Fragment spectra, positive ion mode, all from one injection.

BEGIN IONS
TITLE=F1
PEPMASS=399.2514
119.085 13 C9H11+
133.064 5 C9H9O+
135.080 7 C9H11O+
136.083 5
199.073 24 C6H16O5P+
207.100 6 C12H15O3+
209.108 5
256.966 4
264.131 5
265.134 6
299.162 30 C12H28O6P+
317.116 7
338.968 9
399.250 100 C18H40O7P+ precursor
END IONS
Tentatively Tri(butoxyethyl)phosphate, CCCCOCCOP(=O)(OCCOCCCC)OCCOCCCC or a related isomer (C18H39O7P, [M+H]+). Class: Organic phosphoric acids and derivatives. Estimated probability 0.70. RT 1.2 min.
Structure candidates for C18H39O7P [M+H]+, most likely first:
Tri(butoxyethyl)phosphate, CCCCOCCOP(=O)(OCCOCCCC)OCCOCCCC: 0.65
tris[1-(2-methylpropoxy)ethyl] phosphate, CC(C)COC(C)OP(=O)(OC(C)OCC(C)C)OC(C)OCC(C)C: 0.11
none of these: 0.24

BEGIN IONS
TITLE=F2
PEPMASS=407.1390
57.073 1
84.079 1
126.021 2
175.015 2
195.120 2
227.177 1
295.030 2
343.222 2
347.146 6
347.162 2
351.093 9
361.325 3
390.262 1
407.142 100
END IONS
Tentative formulas, best first: C18H23N4O5S+ (70% of fragment height). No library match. RT 1.2 min.

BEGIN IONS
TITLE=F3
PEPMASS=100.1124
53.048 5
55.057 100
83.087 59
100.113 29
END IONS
The ion is C6H14N+. Much of the strong signal is not assigned to this ion. RT 1.2 min.

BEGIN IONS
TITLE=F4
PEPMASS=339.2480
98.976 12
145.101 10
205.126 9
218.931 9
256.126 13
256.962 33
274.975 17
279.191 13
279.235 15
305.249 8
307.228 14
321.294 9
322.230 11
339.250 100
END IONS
No confident formula. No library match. RT 1.2 min.

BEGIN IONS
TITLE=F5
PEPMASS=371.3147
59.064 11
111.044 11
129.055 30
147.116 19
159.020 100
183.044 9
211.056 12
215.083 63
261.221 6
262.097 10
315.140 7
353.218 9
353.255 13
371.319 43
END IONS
The ion is C22H43O4+. This scan alone may not settle the call. RT 1.2 min.

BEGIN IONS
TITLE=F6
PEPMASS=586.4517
89.062 3
133.086 8 C6H13O3+
177.111 5 C8H17O4+
221.138 2 C10H21O5+
265.164 1 C12H25O6+
327.210 1
371.229 2 C16H35O9+
415.253 21 C18H39O10+
423.186 1
504.306 2
526.225 1
527.225 2
569.422 12 C29H61O10+ (loss of NH3)
586.450 100 C29H64NO10+ precursor
END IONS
Tentatively CCCCCCCCCCCOCCOCCOCCOCCOCCOCCOCCOCCOCCO or a related isomer (C29H60O10, [M+NH4]+). Class: Organooxygen compounds. Estimated probability 0.50. RT 1.2 min.
Structure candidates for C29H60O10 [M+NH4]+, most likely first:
CCCCCCCCCCCOCCOCCOCCOCCOCCOCCOCCOCCOCCO: 0.24
CCCCCCCCCC(C)OCCOCCOCCOCCOCCOCCOCCOCCOCCO (in silico): 0.05
none of these: 0.71

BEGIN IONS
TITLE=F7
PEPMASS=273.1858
129.072 6
141.066 4
142.079 5
157.103 7
173.131 3 C13H17+
185.098 4 C13H13O+ (loss of C5H12O)
191.137 4
197.134 12 C15H17+ (loss of C3H8O2)
213.239 5
225.127 18 C16H17O+ (loss of C2H8O)
240.150 12
241.179 5
255.174 46 C18H23O+ (loss of H2O)
273.184 100 C18H25O2+ precursor
END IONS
[M+H]+ of C18H24O2; best candidate, uncertain: Galaxolidone, CC1COC(=O)c2cc3c(cc21)C(C)(C)C(C)C3(C)C. Class: Benzopyrans. Estimated probability 0.53. RT 1.3 min.
Structure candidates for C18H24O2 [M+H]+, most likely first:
Galaxolidone, CC1COC(=O)c2cc3c(cc21)C(C)(C)C(C)C3(C)C: 0.53
none of these: 0.47

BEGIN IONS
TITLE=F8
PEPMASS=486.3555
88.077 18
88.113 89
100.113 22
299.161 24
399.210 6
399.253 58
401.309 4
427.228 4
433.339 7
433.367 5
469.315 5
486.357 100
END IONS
Low-mass fragments fit 100.113 C6H14N+, 88.113 C5H14N+, 88.077 C4H10NO+. No confident formula. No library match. RT 1.3 min.

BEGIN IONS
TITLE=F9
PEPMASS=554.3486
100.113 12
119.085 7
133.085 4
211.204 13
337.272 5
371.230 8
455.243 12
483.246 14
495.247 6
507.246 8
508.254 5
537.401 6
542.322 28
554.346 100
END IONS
Low-mass fragments fit 100.113 C6H14N+. No confident formula. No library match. RT 1.3 min.

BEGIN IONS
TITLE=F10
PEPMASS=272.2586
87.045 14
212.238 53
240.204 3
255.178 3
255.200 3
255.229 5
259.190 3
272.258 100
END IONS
Neutral losses: C2H4O2 to 212.238. Tentative formulas, best first: C16H34NO2+ (45% of fragment height). If right, neutral C16H33NO2, [M+H]+. If C16H34NO2+: main product ions: 212.238 C14H30N+, 87.045 C4H7O2+. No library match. RT 1.3 min.

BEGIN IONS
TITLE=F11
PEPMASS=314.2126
91.056 6
119.085 100 C9H11+
149.023 9
150.025 4
249.162 11 C19H21+ (loss of CH7NO2)
261.164 5 C20H21+ (loss of 2 H2O + NH3)
279.176 12 C20H23O+ (loss of H2O + NH3)
279.231 9
297.241 9
314.213 9 C20H28NO2+ precursor
END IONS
Likely formula C20H24O2 ([M+NH4]+, ion C20H28NO2+). Estimated probability 0.79. RT 1.3 min.

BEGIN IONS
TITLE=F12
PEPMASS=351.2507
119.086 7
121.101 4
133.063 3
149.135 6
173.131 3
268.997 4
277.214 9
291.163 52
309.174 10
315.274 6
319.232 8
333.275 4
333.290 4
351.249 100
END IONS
Neutral losses: HCl to 315.274. Low-mass fragments fit 121.101 C9H13+, 119.086 C9H11+. No confident formula. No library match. RT 1.3 min.

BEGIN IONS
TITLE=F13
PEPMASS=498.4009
89.059 5 C4H9O2+
100.116 2
133.086 10 C6H13O3+
177.112 8 C8H17O4+
221.140 2 C10H21O5+
327.201 39 C14H31O8+
372.970 5
378.939 3
399.254 4
438.202 2
457.136 9
481.373 29 C25H53O8+ (loss of NH3)
498.400 100 C25H56NO8+ precursor
END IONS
Likely formula C25H52O8 ([M+NH4]+, ion C25H56NO8+). Class: Organooxygen compounds. Estimated probability 0.96. RT 1.3 min.
Structure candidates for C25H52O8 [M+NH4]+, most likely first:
CCCCCCCCCCCOCCOCCOCCOCCOCCOCCOCCO: 0.30
CCCCCCCCCC(C)OCCOCCOCCOCCOCCOCCOCCO (in silico): 0.06
none of these: 0.64

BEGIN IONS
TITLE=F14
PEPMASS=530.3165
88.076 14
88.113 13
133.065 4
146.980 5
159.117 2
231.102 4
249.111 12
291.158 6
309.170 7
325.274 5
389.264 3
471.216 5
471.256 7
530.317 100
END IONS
Low-mass fragments fit 159.117 C12H15+, 88.113 C5H14N+, 88.076 C4H10NO+. No confident formula. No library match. RT 1.3 min.

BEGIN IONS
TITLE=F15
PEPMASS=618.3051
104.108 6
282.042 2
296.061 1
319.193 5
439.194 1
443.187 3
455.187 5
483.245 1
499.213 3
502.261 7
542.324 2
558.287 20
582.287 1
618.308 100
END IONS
Neutral losses: C2H4O2 to 558.287. Low-mass fragments fit 104.108 C5H14NO+. Possible markers: 104.108 (choline). No confident formula. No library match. RT 1.4 min.

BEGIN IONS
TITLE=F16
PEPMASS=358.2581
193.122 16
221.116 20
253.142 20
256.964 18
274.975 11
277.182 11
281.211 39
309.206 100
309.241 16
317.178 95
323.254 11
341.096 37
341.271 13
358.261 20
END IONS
Best ion formula, uncertain: C19H36NO5+. RT 1.4 min.

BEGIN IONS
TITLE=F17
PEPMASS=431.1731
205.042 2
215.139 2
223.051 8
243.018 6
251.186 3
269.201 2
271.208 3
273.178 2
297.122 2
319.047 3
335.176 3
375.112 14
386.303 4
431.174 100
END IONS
Neutral losses: C4H8 to 375.112. No confident formula. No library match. RT 1.4 min.

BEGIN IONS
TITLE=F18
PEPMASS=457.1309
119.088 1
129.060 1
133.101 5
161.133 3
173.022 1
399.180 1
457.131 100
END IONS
Low-mass fragments fit 161.133 C12H17+, 133.101 C10H13+. No confident formula. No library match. RT 1.4 min.

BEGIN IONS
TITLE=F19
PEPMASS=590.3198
104.108 5 C5H14NO+
133.086 2
291.232 4
531.248 51 C27H41NaO7P+ (loss of C3H9N)
573.401 9
590.321 100 C30H50NNaO7P+ precursor
END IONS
Likely the lipid LPC 22:6 (C30H50NO7P, [M+Na]+). Estimated probability 0.74. RT 1.4 min.

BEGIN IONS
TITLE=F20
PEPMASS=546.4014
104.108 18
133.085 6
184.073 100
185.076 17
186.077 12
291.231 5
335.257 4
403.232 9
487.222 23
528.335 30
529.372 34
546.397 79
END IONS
Neutral losses: NH3 to 529.372. Low-mass fragments fit 104.108 C5H14NO+. Possible markers: 104.108 (choline). No confident formula. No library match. RT 1.4 min.

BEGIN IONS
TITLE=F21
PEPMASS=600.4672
89.060 4 C4H9O2+
133.085 12 C6H13O3+
177.111 5 C8H17O4+
221.138 2 C10H21O5+
371.228 2 C16H35O9+
415.253 36 C18H39O10+
483.246 2
518.320 2
542.319 3
583.441 4 C30H63O10+ (loss of NH3)
600.467 100 C30H66NO10+ precursor
END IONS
Tentatively Polidocanol, CCCCCCCCCCCCOCCOCCOCCOCCOCCOCCOCCOCCOCCO or a related isomer (C30H62O10, [M+NH4]+). Class: Organooxygen compounds. Estimated probability 0.65. RT 1.5 min.
Structure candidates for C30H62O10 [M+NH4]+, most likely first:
Polidocanol, CCCCCCCCCCCCOCCOCCOCCOCCOCCOCCOCCOCCOCCO: 0.65
CCCCCCCCCCC(C)OCCOCCOCCOCCOCCOCCOCCOCCOCCO (in silico): 0.03
none of these: 0.32

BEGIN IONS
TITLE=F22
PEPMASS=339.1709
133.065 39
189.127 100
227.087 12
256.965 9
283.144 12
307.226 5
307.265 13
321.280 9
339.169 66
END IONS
Tentative formulas, best first: C20H23N2O3+ (48% of fragment height). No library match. RT 1.5 min.

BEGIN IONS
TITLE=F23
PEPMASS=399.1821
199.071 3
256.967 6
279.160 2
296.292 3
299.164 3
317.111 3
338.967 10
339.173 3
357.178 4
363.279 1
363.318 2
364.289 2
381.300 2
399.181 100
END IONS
No confident formula. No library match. RT 1.5 min.

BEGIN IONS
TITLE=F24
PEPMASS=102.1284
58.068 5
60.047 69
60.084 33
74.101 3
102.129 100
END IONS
Best ion formula, uncertain: C6H16N+. RT 1.6 min.

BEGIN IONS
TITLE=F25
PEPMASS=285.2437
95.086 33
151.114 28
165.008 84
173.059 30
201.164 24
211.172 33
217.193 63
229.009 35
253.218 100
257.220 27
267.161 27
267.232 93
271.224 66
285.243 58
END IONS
Best ion formula, uncertain: C17H33O3+. RT 1.6 min.

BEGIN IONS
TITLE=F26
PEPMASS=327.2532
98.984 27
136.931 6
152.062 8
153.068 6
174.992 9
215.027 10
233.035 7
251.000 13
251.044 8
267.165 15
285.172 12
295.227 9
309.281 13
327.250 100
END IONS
Best ion formula, uncertain: C19H35O4+. This spectrum alone may not be enough to confirm it. RT 1.6 min.

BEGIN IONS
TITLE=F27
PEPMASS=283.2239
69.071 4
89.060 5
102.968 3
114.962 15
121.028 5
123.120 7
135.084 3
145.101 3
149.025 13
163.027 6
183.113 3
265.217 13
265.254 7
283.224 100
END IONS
Low-mass fragments fit 89.060 C4H9O2+, 69.071 C5H9+. Possible markers: 89.060 (polyethylene glycol unit). No confident formula. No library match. RT 1.6 min.

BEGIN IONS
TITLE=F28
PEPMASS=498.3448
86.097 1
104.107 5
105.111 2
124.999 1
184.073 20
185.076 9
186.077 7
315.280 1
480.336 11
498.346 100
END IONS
Best ion formula, uncertain: C24H51NO7P+. What was isolated is the M+2 isotope of that ion. Estimated probability 0.61. RT 1.7 min.

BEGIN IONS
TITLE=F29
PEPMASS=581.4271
71.074 2
86.097 17 C5H12N+
198.089 2 C6H17NO4P+
313.272 2 C19H37O3+
459.247 3
469.116 2
510.356 11 C25H53NO7P+ (loss of C4H9N)
518.326 1
518.377 1
521.173 1
523.362 1
525.182 4
551.819 1
581.430 100 C29H62N2O7P+ precursor
END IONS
Likely formula C29H62N2O7P ([M]+, ion C29H62N2O7P+). Estimated probability 0.73. RT 1.7 min.
Structure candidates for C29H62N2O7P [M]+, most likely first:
CCCCCCCCCCCCCCCCCCNC(=O)OCC(COP(=O)(OC)OCC[N+](C)(C)C)OC (in silico): 0.15
none of these: 0.85

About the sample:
Run type: pooled QC
Dataset: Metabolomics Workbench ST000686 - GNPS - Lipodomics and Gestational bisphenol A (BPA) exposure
